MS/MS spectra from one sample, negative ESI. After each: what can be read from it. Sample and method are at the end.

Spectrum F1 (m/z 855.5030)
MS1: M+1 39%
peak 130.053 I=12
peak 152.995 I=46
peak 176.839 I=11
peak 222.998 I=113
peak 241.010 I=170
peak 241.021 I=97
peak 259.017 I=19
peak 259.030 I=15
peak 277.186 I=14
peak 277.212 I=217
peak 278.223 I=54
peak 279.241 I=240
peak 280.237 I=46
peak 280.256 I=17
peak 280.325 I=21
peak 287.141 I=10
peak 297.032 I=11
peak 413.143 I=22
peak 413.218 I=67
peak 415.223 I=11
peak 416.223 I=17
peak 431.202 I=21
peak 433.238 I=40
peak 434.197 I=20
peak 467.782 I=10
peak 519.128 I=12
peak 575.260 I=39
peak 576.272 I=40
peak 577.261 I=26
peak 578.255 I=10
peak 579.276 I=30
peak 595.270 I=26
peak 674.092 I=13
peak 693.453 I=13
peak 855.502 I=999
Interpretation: Composition C45H76O13P-; not identified further. tR 205 s. Energy setting: 20.

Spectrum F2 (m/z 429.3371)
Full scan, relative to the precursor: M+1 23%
peak 385.348 I=999 (C27H45O-)
peak 386.348 I=364
peak 387.353 I=99
Interpretation: Ion C28H45O3-, likely [M-H]- of C28H46O3; structure open. A better scan would help confirm this. Estimated probability 0.77. tR 206 s. Energy setting: 20.

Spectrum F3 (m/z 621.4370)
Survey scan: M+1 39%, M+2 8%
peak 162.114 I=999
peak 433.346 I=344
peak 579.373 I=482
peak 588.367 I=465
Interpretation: Tentative composition C36H61O8-. A better scan would help confirm this. Much of the strong signal is not assigned to this ion. tR 207 s. Energy setting: 20.

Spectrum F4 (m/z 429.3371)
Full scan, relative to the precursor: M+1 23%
peak 152.987 I=37
peak 357.338 I=45
peak 385.347 I=999 (C27H45O-)
peak 386.349 I=253
peak 387.362 I=78
peak 429.333 I=118 (C28H45O3- precursor)
Interpretation: Ion C28H45O3-, likely [M-H]- of C28H46O3; structure open. Estimated probability 0.81. tR 207 s. Energy setting: 20.

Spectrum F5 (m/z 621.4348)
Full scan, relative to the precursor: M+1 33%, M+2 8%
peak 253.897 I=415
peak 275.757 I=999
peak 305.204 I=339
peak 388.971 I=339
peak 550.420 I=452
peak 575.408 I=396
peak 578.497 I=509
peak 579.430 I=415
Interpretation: Tentative composition C36H61O8-. A better scan would help confirm this. Much of the strong signal is not assigned to this ion. tR 207 s. Energy setting: 20.

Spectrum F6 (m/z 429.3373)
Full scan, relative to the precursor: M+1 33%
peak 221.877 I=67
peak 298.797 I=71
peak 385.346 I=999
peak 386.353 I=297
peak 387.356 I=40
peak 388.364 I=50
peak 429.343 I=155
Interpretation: Mass differences fit CO2 to 385.346. Tentative formulas, best first: C28H45O3- 0.26. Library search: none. tR 207 s. Energy setting: 20.

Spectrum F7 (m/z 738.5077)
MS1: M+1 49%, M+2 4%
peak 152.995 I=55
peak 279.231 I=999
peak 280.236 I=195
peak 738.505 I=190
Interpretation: Composition C41H73NO8P-; not identified further. A better scan would help confirm this. tR 208 s. Energy setting: 20.

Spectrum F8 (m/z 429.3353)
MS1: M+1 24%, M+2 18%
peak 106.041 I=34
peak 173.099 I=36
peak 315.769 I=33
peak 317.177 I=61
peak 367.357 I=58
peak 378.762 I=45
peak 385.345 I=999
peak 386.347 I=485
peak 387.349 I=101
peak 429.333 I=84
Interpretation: Composition C28H45O3-; not identified further. A better scan would help confirm this. tR 208 s. Energy setting: 20.

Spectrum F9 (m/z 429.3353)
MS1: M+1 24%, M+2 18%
peak 385.348 I=999 (C27H45O-)
peak 385.450 I=115
peak 386.332 I=181
peak 387.381 I=73
Interpretation: Ion C28H45O3-, likely [M-H]- of C28H46O3; structure open. A better scan would help confirm this. Estimated probability 0.77. tR 209 s. Energy setting: 20.

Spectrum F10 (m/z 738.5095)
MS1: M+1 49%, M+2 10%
peak 152.996 I=49 (C3H6O5P-)
peak 279.232 I=999 (C18H31O2-)
peak 280.239 I=251
peak 738.507 I=260 (C41H73NO8P- precursor)
Interpretation: Ion C41H73NO8P-, likely [M-H]- of C41H74NO8P; structure open. Likely class: Glycerophospholipids. Estimated probability 0.99. tR 209 s. Energy setting: 20.

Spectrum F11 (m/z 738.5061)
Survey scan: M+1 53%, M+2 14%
peak 152.994 I=62
peak 279.231 I=999 (C18H31O2-)
peak 280.238 I=150
peak 281.247 I=38
peak 476.284 I=31
peak 738.508 I=240 (C41H73NO8P- precursor)
Interpretation: Ion C41H73NO8P-, likely [M-H]- of C41H74NO8P; structure open. Likely class: Glycerophospholipids. Estimated probability 0.99. tR 210 s. Energy setting: 20.

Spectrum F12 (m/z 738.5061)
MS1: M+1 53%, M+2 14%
peak 152.993 I=42
peak 279.234 I=999 (C18H31O2-)
peak 280.234 I=270
peak 458.258 I=32
peak 738.508 I=391 (C41H73NO8P- precursor)
Interpretation: Ion C41H73NO8P-, likely [M-H]- of C41H74NO8P; structure open. Likely class: Glycerophospholipids. Estimated probability 0.99. tR 210 s. Energy setting: 20.

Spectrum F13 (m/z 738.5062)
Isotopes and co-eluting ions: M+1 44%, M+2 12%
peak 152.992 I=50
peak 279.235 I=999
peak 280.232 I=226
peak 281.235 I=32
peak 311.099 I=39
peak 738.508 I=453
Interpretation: Composition C41H73NO8P-; not identified further. A better scan would help confirm this. tR 211 s. Energy setting: 20.

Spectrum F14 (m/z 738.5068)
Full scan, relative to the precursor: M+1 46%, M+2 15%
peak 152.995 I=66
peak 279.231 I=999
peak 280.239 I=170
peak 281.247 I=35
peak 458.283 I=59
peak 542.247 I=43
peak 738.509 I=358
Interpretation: Composition C41H73NO8P-; not identified further. A better scan would help confirm this. tR 212 s. Energy setting: 20.

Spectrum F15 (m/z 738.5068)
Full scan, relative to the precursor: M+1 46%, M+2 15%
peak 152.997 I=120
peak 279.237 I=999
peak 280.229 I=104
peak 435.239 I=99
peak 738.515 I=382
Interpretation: Composition C41H73NO8P-; not identified further. A better scan would help confirm this. Much of the strong signal is not assigned to this ion. tR 213 s. Energy setting: 20.

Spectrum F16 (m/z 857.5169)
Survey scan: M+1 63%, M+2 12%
peak 152.999 I=67
peak 222.994 I=31
peak 223.008 I=19 (C6H7O9-)
peak 233.228 I=10
peak 241.007 I=53
peak 241.027 I=29 (C10H10O5P-)
peak 242.018 I=12
peak 244.248 I=14
peak 259.023 I=63 (C6H12O9P-)
peak 277.220 I=30
peak 279.233 I=294 (C18H31O2-)
peak 280.235 I=58
peak 281.242 I=31
peak 315.050 I=12
peak 340.752 I=14
peak 399.250 I=15 (C18H40O7P-)
peak 415.226 I=113
peak 416.244 I=14
peak 417.225 I=22 (C17H38O9P-)
peak 577.262 I=45
peak 577.291 I=50
peak 578.271 I=49
peak 579.295 I=12
peak 596.285 I=12
peak 597.294 I=23
peak 604.983 I=26
peak 793.422 I=14
peak 855.666 I=12
peak 857.516 I=999 (C45H78O13P- precursor)
Interpretation: Ion C45H78O13P-, likely [M-H]- of C45H79O13P; structure open. Likely class: Glycerophospholipids. Estimated probability 0.98. tR 216 s. Energy setting: 20.

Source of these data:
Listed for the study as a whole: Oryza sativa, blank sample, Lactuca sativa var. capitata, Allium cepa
Instrument: Waters Xevo G2 Q-Tof
Sample metadata: tissue: fruit; organism: Lindera praecox
Title: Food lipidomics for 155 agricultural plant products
